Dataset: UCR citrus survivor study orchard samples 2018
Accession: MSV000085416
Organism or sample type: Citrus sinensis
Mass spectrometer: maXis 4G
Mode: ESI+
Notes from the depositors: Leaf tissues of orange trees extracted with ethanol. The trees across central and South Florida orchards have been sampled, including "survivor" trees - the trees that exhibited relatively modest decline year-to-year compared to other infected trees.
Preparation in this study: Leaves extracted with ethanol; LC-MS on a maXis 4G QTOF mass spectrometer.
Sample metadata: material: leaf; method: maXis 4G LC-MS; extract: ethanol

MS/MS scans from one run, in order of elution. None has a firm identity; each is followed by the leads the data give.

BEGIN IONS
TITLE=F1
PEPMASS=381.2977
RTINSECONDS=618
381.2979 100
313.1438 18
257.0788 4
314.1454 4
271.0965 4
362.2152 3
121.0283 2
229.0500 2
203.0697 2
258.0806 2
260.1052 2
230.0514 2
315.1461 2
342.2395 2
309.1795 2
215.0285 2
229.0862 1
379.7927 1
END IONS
Ion formula C21H42NaO4+; adduct and structure open. Another ion of the same compound would help confirm this.

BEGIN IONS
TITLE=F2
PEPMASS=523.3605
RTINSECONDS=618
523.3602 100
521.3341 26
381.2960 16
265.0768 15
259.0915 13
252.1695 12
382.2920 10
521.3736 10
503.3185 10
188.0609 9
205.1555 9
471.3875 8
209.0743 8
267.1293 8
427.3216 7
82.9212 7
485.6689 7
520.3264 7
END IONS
Not annotated.

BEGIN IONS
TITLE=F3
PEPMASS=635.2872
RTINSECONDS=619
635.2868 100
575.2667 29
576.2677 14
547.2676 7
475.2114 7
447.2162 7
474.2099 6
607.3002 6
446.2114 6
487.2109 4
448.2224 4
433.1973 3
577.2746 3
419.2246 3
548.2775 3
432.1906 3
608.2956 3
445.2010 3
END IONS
Ion formula C37H39N4O6+; adduct and structure open. This scan alone may not settle the call.

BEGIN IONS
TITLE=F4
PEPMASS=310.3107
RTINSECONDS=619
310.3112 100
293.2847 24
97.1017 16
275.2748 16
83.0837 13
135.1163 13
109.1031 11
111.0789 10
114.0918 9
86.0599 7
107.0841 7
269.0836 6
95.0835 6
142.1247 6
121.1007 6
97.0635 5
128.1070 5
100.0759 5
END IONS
Ion formula C20H40NO+; adduct and structure open.

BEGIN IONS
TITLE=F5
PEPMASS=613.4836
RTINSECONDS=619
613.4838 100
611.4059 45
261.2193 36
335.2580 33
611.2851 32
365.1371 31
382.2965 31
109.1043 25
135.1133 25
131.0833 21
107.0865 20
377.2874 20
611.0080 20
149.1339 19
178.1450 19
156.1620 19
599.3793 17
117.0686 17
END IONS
Ion formula C39H65O5+; adduct and structure open. This scan alone may not settle the call. Some main peaks are unassigned, so the spectrum may be mixed.

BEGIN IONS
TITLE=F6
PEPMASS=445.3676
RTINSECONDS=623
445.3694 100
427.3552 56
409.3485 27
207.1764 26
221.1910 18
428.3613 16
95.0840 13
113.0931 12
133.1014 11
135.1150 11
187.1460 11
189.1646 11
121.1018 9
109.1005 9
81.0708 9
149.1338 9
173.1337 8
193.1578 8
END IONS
Ion formula C29H49O3+; adduct and structure open.

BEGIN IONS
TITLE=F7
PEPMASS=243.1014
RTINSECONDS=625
189.0546 100 C11H9O3+
243.1022 100 precursor
201.0548 27 C12H9O3+
131.0481 19 C9H7O+
175.0400 18
187.0428 14
173.0607 13
177.0502 12
165.0713 11
213.0563 10
211.0711 10
215.0674 9
197.0567 9
132.0549 8
231.9057 7
187.0730 7
183.0442 6 C12H7O2+
183.0891 6
END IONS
Ion formula C15H15O3+; adduct and structure open. This scan alone may not settle the call. Confidence 0.97.
Structure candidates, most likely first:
  Auraptenol, C=C(C)C(O)Cc1c(OC)ccc2ccc(=O)oc12 as [M+H-H2O]+, p=0.18
  Meranzin, COc1ccc2ccc(=O)oc2c1CC(O)C(C)(C)O as [M+H-2H2O]+, p=0.06
  not listed, p=0.76

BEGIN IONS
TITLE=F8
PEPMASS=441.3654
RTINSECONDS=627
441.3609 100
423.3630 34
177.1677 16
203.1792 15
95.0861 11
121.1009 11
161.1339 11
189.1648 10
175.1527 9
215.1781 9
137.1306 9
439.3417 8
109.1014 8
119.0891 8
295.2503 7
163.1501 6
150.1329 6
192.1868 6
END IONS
Small ions: 121.1009 C9H13+, 109.1014 C8H13+.

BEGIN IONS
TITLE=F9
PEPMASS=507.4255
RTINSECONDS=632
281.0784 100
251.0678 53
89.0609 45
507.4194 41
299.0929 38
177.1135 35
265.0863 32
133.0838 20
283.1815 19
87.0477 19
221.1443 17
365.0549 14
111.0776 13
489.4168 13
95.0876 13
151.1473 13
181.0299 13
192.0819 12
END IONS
Ion formula probably C28H59O7+. Some main peaks are unassigned, so the spectrum may be mixed.

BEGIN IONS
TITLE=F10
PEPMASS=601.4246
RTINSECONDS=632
221.1537 100 C14H21O2+
583.4203 36
601.4226 36 precursor
165.0913 20 C10H13O2+
119.0851 19 C9H11+
491.3517 15 C33H47O3+
222.1601 12
159.1161 11 C12H15+
133.1000 10
203.1429 10 C14H19O+
345.2394 10
181.1243 9
352.2435 9
163.1113 8 C11H15O+
121.0999 8
157.1030 8
521.3737 7
584.4280 7
END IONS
Ion formula C40H57O4+; adduct and structure open. This scan alone may not settle the call. Confidence 0.94.

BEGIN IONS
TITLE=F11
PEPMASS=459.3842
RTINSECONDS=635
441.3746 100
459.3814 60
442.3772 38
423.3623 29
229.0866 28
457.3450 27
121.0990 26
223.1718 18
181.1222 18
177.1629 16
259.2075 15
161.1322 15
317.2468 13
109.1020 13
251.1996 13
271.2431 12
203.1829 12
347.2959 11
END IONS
Ion formula C30H51O3+; adduct and structure open. This scan alone may not settle the call.

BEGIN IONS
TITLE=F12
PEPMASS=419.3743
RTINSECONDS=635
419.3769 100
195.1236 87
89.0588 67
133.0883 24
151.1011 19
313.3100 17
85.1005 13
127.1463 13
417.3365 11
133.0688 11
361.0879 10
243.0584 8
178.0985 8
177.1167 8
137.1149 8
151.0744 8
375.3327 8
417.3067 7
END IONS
No confident match or formula.

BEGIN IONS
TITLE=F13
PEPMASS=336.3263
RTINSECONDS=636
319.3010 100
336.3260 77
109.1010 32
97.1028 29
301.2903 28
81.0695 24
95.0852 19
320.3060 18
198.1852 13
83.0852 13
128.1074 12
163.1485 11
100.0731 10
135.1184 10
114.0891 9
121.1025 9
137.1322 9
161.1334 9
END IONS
Ion formula C22H42NO+; adduct and structure open. This scan alone may not settle the call.

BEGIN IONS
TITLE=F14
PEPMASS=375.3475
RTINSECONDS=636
151.0970 100 C6H15O4+
89.0600 91
133.0832 35
97.1008 16 C7H13+
113.1315 10 C8H17+
178.9619 9
99.1107 9
167.1860 9
225.2568 8 C16H33+
121.8766 8
157.0963 8
177.0533 8
251.1273 8
107.0737 8
187.0388 7
125.1329 6 C9H17+
179.0612 6
313.3115 6
END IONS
Ion formula probably C22H47O4+. Confidence 0.59.
Structure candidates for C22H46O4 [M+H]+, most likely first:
  2-[2-(2-hexadecoxyethoxy)ethoxy]ethanol, CCCCCCCCCCCCCCCCOCCOCCOCCO, p=0.30
  not listed, p=0.70

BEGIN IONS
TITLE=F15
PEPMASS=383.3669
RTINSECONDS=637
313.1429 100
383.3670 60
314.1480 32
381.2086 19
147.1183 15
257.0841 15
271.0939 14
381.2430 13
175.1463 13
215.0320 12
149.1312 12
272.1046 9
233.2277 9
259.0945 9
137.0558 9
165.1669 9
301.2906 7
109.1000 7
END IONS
Not annotated.
